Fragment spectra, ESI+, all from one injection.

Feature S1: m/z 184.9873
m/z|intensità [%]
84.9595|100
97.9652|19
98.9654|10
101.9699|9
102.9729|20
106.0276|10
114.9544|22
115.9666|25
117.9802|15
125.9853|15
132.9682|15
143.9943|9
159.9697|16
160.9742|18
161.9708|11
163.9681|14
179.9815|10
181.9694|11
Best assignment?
Reads as inorganic or metal-containing ion. Estimated probability 0.65. It comes off at 1.5 min.

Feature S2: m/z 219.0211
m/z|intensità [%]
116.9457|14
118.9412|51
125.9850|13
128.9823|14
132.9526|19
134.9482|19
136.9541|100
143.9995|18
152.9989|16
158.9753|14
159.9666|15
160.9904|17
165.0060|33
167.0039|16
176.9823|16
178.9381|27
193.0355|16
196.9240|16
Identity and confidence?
Reads as inorganic or metal-containing ion. Estimated probability 0.65. It comes off at 1.5 min.

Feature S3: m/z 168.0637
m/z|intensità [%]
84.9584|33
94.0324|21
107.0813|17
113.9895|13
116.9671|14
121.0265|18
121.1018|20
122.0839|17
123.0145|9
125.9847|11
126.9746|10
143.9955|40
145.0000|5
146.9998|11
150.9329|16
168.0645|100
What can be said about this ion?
No annotation. It comes off at 1.9 min.

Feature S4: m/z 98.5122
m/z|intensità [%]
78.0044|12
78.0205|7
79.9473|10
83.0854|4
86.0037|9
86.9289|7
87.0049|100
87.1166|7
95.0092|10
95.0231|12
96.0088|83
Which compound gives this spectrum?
No annotation. It comes off at 3.2 min.

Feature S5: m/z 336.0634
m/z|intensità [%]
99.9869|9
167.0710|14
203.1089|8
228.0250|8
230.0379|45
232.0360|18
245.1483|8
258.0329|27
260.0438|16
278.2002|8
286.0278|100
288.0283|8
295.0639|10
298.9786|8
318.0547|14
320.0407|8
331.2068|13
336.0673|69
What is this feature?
Unknown. It comes off at 3.7 min.

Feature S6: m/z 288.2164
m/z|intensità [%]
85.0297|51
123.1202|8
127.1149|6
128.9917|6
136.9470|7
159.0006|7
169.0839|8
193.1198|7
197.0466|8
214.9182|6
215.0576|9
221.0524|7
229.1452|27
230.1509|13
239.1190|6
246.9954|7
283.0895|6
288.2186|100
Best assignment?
The ion is C15H30NO4+. It comes off at 4.4 min.

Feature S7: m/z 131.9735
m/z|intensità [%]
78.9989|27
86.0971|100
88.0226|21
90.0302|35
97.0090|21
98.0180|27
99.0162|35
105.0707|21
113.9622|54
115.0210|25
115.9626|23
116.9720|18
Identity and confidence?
Reads as iron adduct ion (FeC2H6NO2+). A better scan would help confirm this. Estimated probability 0.92. It comes off at 6.0 min.

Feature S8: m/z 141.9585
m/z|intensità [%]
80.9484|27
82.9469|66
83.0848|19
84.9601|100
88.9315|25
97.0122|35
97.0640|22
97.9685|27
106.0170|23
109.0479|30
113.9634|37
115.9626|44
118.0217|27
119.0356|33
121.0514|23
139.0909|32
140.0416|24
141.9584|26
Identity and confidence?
Precursor loses CO to 113.9634, CO2 to 97.9685. It comes off at 6.5 min.

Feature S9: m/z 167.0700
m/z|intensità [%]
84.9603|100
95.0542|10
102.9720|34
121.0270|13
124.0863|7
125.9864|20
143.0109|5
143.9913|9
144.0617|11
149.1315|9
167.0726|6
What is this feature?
Best ion formula, uncertain: C9H11O3+. Much of the strong signal is not assigned to this ion. It comes off at 6.6 min.

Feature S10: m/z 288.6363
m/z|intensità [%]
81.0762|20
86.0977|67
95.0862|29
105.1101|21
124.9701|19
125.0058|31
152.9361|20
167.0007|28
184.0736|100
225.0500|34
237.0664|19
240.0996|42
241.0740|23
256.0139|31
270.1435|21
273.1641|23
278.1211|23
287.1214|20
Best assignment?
Unknown. It comes off at 7.4 min.

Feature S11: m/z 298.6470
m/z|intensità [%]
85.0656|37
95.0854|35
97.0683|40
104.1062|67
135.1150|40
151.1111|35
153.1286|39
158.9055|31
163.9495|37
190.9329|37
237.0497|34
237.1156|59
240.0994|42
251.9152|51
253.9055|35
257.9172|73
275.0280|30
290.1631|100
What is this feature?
Unassigned. It comes off at 8.0 min.

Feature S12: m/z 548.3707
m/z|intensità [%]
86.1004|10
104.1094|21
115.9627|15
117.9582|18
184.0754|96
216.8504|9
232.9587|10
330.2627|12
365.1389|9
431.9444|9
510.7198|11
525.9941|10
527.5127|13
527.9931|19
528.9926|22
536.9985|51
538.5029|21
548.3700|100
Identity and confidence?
Tentatively the lipid LPC 20:2 or its isomer PC O-20:2 (C28H54NO7P, [M+H]+). It comes off at 8.3 min.

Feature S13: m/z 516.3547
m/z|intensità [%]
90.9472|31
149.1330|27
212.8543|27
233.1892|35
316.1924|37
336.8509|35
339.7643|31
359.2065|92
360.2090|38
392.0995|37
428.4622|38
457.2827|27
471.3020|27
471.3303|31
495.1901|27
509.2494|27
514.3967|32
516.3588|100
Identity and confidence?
Precursor loses C3H9N to 457.2827. It comes off at 8.9 min.

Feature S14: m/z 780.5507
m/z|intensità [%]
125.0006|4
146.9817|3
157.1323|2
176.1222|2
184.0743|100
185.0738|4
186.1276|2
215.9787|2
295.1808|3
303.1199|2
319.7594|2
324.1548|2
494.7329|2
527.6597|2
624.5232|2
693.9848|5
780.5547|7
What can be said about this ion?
Probably PC 36:5, C44H78NO8P, as [M+H]+. A better scan would help confirm this. Estimated probability 0.75. It comes off at 9.0 min.
Fragment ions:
- 780.5547: precursor
- 184.0743: C5H15NO4P+

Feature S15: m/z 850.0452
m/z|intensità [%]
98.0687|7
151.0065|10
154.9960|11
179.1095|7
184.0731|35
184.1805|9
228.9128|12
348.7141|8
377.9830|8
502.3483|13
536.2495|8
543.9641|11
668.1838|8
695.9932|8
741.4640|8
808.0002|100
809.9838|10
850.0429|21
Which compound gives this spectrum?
Precursor loses C3H6 to 808.0002. It comes off at 9.6 min.

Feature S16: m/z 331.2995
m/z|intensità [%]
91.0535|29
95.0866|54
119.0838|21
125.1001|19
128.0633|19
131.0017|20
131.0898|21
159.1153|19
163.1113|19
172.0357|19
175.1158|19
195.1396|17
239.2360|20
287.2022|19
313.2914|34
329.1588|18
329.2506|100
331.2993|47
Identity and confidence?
Not annotated. It comes off at 9.8 min.

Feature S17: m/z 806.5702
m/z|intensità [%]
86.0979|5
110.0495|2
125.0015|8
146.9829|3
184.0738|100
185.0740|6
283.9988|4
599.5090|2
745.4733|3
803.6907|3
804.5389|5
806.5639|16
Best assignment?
Likely formula C46H80NO8P ([M+H]+, ion C46H81NO8P+). Estimated probability 0.98. It comes off at 10.1 min.
Fragment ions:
- 806.5639: precursor
- 184.0738: C5H15NO4P+

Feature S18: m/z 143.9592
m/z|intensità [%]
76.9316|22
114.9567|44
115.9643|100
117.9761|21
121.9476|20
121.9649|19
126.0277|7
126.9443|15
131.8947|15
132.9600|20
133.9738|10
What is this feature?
Reads as inorganic or metal-containing ion. Estimated probability 0.65. It comes off at 10.2 min.

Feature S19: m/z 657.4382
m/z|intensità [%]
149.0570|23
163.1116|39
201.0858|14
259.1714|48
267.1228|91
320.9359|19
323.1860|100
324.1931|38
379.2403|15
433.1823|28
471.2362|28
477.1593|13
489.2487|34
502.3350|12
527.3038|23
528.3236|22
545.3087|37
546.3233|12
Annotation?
[M+H]+ of C39H60O8; best candidate, uncertain: CC(C)(C)c1cc(CCC(=O)OCC(CO)(CO)COC(=O)CCc2cc(C(C)(C)C)c(O)c(C(C)(C)C)c2)cc(C(C)(C)C)c1O. A better scan would help confirm this. Estimated probability 0.52. It comes off at 10.2 min.
Fragment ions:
- 545.3087: C31H45O8+ (loss of C8H16)
- 489.2487: C27H37O8+ (loss of C12H24)
- 471.2362: C27H35O7+ (loss of C12H26O)
- 324.1931: C18H28O5+•
- 323.1860: C18H27O5+
- 267.1228: C14H19O5+
- 163.1116: C11H15O+
Possible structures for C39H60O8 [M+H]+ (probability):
- CC(C)(C)c1cc(CCC(=O)OCC(CO)(CO)COC(=O)CCc2cc(C(C)(C)C)c(O)c(C(C)(C)C)c2)cc(C(C)(C)C)c1O: 0.52
- CC(C)(C)c1cc(CCC(=O)OCC(C)(COC(=O)CCc2cc(C(C)(C)C)c(O)c(C(C)(C)C)c2)C(O)O)cc(C(C)(C)C)c1O: 0.03
- something else: 0.45

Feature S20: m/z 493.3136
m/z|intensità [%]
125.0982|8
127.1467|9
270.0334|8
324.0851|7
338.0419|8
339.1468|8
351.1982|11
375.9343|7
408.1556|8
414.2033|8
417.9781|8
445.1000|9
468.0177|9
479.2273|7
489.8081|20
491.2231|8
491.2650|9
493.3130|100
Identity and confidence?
No annotation. It comes off at 13.3 min.

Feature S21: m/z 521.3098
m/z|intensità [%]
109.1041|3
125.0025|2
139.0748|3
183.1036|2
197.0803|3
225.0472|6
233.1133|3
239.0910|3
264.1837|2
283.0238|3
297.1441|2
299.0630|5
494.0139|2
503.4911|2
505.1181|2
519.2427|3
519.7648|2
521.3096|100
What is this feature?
Reads as siloxane background ion. A better scan would help confirm this. Estimated probability 0.93. It comes off at 14.3 min.

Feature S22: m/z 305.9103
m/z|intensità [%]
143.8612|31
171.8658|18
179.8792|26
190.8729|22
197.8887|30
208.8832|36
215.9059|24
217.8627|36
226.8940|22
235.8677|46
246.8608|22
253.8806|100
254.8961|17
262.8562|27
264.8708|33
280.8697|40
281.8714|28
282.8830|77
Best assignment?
Reads as inorganic or metal-containing ion. Estimated probability 0.65. It comes off at 15.0 min.

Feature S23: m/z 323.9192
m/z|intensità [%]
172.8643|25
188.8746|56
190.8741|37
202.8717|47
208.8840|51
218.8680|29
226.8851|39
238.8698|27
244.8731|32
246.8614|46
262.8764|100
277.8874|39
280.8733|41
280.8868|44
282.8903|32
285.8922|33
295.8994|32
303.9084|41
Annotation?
Reads as inorganic or metal-containing ion. Estimated probability 0.65. It comes off at 15.0 min.

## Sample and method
Source: Homo sapiens
Mass spectrometer: maXis 4G
Preparation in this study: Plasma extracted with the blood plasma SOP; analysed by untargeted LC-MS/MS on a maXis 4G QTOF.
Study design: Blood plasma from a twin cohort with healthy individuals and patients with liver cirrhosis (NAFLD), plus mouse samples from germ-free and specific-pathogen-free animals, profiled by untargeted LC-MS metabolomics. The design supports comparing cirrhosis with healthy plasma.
Clinical group: healthy
Material: blood plasma
Dataset: Nobel twin study blood plasma
Accession: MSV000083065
